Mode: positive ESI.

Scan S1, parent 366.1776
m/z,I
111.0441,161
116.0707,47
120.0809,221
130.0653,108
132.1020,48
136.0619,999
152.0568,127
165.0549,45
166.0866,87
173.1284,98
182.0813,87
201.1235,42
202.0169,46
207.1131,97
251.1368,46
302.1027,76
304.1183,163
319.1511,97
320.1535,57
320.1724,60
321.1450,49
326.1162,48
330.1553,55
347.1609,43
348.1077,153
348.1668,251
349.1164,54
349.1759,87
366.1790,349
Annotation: Tentative composition C16H24N5O5+. RT = 181 s.
Peaks: 366.1790 precursor | 348.1668 C16H22N5O4+ | 330.1553 C16H20N5O3+ | 320.1724 C15H22N5O3+ | 207.1131 C11H15N2O2+ | 201.1235 C9H17N2O3+ | 182.0813 C9H12NO3+ | 173.1284 C8H17N2O2+ | 166.0866 C9H12NO2+ | 165.0549 C9H9O3+ | 152.0568 C5H6N5O+ | 136.0619 C5H6N5+ | 132.1020 C6H14NO2+ | 130.0653 C9H8N+ | 120.0809 C8H10N+ | 116.0707 C5H10NO2+ | 111.0441 C6H7O2+

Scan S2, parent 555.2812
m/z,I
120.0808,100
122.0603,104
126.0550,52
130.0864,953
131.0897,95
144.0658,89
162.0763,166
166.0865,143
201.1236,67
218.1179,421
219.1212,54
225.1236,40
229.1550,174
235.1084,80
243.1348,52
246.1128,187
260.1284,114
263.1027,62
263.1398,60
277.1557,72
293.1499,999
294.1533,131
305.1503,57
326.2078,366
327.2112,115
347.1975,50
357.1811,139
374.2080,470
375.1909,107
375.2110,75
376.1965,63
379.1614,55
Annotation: Tentative composition C29H39N4O7+. RT = 194 s.
Peaks: 379.1614 C17H23N4O6+ | 375.1909 C20H27N2O5+ | 374.2080 C20H28N3O4+ | 357.1811 C20H25N2O4+ | 347.1975 C19H27N2O4+ | 326.2078 C16H28N3O4+ | 305.1503 C16H21N2O4+ | 293.1499 C15H21N2O4+ | 277.1557 C15H21N2O3+ | 263.1398 C14H19N2O3+ | 263.1027 C13H15N2O4+ | 260.1284 C15H18NO3+ | 246.1128 C14H16NO3+ | 243.1348 C11H19N2O4+ | 235.1084 C12H15N2O3+ | 229.1550 C11H21N2O3+ | 225.1236 C11H17N2O3+ | 218.1179 C13H16NO2+ | 201.1236 C9H17N2O3+ | 166.0865 C9H12NO2+ | 162.0763 C6H12NO4+ | 144.0658 C6H10NO3+ | 130.0864 C6H12NO2+ | 126.0550 C6H8NO2+ | 122.0603 C7H8NO+ | 120.0808 C8H10N+

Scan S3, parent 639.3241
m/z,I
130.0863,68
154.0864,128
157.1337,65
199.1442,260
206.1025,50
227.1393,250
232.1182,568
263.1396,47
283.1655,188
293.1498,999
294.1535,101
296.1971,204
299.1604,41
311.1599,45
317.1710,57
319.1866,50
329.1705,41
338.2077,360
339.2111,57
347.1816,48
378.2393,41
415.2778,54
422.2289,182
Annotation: Small ions: 157.1337 C8H17N2O+, 154.0864 C8H12NO2+, 130.0863 C6H12NO2+. RT = 186 s

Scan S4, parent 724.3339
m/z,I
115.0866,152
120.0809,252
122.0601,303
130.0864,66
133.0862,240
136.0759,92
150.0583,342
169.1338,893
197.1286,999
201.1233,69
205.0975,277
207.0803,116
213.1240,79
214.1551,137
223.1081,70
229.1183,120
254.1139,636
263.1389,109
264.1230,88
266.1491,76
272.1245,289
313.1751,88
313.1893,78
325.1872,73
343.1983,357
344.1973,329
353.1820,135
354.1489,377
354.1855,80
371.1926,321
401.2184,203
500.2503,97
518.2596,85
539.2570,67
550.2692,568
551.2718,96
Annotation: Small ions: 169.1338 C9H17N2O+, 136.0759 C8H10NO+, 133.0862 C6H13O3+, 130.0864 C6H12NO2+, 122.0601 C7H8NO+, 120.0809 C8H10N+, 115.0866 C5H11N2O+. RT = 192 s

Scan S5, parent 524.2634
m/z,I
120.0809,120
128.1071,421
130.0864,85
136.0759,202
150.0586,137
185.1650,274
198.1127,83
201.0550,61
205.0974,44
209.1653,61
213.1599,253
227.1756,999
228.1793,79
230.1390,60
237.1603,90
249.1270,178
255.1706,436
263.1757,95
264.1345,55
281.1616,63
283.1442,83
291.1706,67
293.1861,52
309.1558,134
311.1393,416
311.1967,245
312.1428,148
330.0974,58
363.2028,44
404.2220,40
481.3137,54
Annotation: Small ions: 136.0759 C8H10NO+, 130.0864 C6H12NO2+, 128.1071 C7H14NO+, 120.0809 C8H10N+. RT = 181 s

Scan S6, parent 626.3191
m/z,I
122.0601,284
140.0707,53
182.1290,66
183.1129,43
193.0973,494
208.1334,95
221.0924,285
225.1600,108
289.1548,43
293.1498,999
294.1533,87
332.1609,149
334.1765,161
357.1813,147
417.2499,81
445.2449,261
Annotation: Tentative composition C32H44N5O8+. RT = 194 s.
Peaks: 445.2449 C23H33N4O5+ | 357.1813 C20H25N2O4+ | 334.1765 C17H24N3O4+ | 332.1609 C17H22N3O4+ | 293.1498 C15H21N2O4+ | 289.1548 C16H21N2O3+ | 225.1600 C12H21N2O2+ | 221.0924 C11H13N2O3+ | 208.1334 C12H18NO2+ | 193.0973 C10H13N2O2+ | 183.1129 C9H15N2O2+ | 182.1290 C9H16N3O+ | 140.0707 C7H10NO2+ | 122.0601 C7H8NO+

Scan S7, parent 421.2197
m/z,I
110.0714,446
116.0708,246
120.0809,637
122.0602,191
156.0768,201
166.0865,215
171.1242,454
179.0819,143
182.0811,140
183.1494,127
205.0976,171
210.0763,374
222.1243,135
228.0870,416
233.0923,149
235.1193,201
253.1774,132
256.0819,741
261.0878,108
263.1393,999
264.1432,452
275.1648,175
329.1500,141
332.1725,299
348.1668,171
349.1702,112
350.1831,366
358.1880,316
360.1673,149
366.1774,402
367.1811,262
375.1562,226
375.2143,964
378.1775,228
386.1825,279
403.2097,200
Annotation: Neutral losses: H2O to 403.2097, H2O + NH3 to 386.1825, CH2O2 to 375.2143. Small ions: 171.1242 C7H15N4O+, 156.0768 C6H10N3O2+, 122.0602 C7H8NO+, 120.0809 C8H10N+, 116.0708 C5H10NO2+, 110.0714 C5H8N3+. RT = 187 s

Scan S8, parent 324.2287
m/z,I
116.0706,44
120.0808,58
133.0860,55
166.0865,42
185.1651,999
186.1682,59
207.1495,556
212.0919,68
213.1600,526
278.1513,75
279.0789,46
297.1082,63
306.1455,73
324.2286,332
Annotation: Ranked ion formulas (unconfirmed): C17H30N3O3+ 0.43. Small ions: 133.0860 C6H13O3+, 120.0808 C8H10N+. RT = 188 s

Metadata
Organism: Tumebacillus sp. BK434
Mass spectrometer: Q Exactive
Run details: extract: methanol-water (1:1); method: C18 reverse phase, positive mode, Q Exactive; strain: Tumebacillus sp. BK434; material: culture supernatant; medium: R2A
Study: Populus trees 153 microbial isolates
Repository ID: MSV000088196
